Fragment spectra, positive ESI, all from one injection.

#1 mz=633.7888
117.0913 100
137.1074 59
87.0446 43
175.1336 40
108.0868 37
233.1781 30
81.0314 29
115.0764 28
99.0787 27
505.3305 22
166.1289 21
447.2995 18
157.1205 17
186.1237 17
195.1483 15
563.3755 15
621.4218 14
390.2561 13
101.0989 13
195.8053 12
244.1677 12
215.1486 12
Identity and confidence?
Low-mass fragments fit 137.1074 C8H13N2+, 115.0764 C6H11O2+, 87.0446 C4H7O2+. No confident formula. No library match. It comes off at 584 s.

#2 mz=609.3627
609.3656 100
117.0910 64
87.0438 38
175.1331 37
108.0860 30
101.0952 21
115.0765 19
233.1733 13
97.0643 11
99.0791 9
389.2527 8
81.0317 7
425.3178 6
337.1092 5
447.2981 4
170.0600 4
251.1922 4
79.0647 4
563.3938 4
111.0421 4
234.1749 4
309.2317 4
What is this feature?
Low-mass fragments fit 115.0765 C6H11O2+, 87.0438 C4H7O2+. No confident formula. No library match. It comes off at 581 s.

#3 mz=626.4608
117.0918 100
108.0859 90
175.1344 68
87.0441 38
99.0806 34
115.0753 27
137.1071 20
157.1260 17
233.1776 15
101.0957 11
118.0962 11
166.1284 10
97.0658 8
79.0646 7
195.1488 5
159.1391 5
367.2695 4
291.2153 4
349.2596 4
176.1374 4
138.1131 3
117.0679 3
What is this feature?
Low-mass fragments fit 137.1071 C8H13N2+, 117.0918 C6H13O2+, 87.0441 C4H7O2+. No confident formula. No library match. It comes off at 589 s.

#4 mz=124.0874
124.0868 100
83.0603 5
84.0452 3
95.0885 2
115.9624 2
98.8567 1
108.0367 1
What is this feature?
Tentative composition C6H10N3+. It comes off at 599 s.

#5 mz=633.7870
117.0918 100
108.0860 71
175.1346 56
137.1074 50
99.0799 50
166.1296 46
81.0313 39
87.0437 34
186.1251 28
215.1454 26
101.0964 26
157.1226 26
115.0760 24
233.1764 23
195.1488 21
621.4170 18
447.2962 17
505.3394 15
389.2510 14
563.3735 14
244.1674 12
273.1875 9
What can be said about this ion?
Low-mass fragments fit 137.1074 C8H13N2+, 117.0918 C6H13O2+, 87.0437 C4H7O2+. No confident formula. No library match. It comes off at 586 s.

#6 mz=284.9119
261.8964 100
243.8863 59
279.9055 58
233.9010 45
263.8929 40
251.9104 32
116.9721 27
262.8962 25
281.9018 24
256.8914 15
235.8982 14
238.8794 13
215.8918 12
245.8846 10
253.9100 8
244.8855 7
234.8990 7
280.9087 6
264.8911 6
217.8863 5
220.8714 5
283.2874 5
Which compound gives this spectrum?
Likely inorganic or metal-containing ion. Estimated probability 0.80. It comes off at 595 s.

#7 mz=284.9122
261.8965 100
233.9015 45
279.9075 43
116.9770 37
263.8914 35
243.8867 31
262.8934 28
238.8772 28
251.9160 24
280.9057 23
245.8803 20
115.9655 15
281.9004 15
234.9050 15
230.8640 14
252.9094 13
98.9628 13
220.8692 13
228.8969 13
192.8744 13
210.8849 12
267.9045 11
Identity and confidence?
Likely inorganic or metal-containing ion. Estimated probability 0.65. It comes off at 596 s.

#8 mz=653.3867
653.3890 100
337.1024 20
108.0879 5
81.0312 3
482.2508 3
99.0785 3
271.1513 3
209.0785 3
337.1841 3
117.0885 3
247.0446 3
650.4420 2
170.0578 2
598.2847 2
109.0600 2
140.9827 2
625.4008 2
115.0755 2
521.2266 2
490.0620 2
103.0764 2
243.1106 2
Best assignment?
Low-mass fragments fit 103.0764 C5H11O2+. No confident formula. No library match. It comes off at 582 s.

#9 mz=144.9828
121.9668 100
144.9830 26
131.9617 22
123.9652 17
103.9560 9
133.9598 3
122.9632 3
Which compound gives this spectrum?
Likely inorganic or metal-containing ion. Estimated probability 0.80. It comes off at 600 s.

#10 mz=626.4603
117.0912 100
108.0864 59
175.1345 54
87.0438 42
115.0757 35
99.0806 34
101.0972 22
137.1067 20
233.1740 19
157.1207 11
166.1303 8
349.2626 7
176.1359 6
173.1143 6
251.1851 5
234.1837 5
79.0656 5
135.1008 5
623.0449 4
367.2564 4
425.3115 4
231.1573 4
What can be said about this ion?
Low-mass fragments fit 101.0972 C6H13O+, 87.0438 C4H7O2+. No confident formula. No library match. It comes off at 586 s.

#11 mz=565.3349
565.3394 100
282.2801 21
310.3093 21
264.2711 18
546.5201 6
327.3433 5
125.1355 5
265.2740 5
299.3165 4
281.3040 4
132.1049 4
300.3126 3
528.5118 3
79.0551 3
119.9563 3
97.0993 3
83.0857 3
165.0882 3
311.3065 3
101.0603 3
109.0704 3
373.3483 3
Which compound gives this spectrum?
Low-mass fragments fit 101.0603 C5H9O2+, 83.0857 C6H11+, 79.0551 C6H7+. No confident formula. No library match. It comes off at 590 s.

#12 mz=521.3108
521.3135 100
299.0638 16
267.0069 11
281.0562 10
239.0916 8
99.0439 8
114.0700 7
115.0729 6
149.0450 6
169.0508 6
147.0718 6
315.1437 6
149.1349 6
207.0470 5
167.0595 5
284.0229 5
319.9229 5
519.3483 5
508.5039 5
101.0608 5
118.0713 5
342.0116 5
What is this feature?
Likely siloxane background ion. A better scan would help confirm this. Estimated probability 0.93. It comes off at 579 s.

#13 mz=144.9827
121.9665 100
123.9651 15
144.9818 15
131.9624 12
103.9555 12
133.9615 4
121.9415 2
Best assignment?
Likely inorganic or metal-containing ion. Estimated probability 0.80. It comes off at 599 s.

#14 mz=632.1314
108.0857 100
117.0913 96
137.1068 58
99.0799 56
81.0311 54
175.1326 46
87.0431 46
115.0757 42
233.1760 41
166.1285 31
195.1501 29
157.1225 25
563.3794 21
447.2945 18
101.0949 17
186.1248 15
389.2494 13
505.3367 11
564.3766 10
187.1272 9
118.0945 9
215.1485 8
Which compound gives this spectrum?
No confident formula. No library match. It comes off at 594 s.

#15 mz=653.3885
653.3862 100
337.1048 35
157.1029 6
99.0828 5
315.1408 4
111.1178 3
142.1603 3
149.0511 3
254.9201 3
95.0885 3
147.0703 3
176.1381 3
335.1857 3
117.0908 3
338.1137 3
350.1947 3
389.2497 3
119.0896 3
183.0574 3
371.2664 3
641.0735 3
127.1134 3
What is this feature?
Low-mass fragments fit 142.1603 C9H20N+, 111.1178 C8H15+. No confident formula. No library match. It comes off at 579 s.

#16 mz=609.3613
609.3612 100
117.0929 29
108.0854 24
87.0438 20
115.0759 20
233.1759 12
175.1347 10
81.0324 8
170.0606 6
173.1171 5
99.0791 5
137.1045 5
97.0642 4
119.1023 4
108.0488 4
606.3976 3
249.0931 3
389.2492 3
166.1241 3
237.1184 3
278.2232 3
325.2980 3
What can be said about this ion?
Low-mass fragments fit 166.1241 C10H16NO+, 115.0759 C6H11O2+, 87.0438 C4H7O2+. No confident formula. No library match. It comes off at 583 s.

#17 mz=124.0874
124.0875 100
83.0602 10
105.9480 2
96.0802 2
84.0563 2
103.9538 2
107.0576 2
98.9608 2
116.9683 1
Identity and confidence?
Ion formula C6H10N3+; adduct and structure open. A better scan would help confirm this. Estimated probability 0.98. It comes off at 600 s.

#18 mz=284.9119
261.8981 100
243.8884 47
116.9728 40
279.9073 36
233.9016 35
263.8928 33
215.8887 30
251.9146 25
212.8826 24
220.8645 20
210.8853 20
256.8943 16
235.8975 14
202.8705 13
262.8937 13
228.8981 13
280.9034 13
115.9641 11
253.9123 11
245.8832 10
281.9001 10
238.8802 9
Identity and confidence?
Likely inorganic or metal-containing ion. Estimated probability 0.65. It comes off at 595 s.

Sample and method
Organism or sample type: Homo sapiens
Instrument: maXis
Sample metadata: extract: ethanol extraction; recent antibiotic use: <1 month; material: stool
Dataset: CMI - UVA Fecal Metabolomics 10.11.2018
Tags: CMI, GNPS, Fecal, Metabolomics
Repository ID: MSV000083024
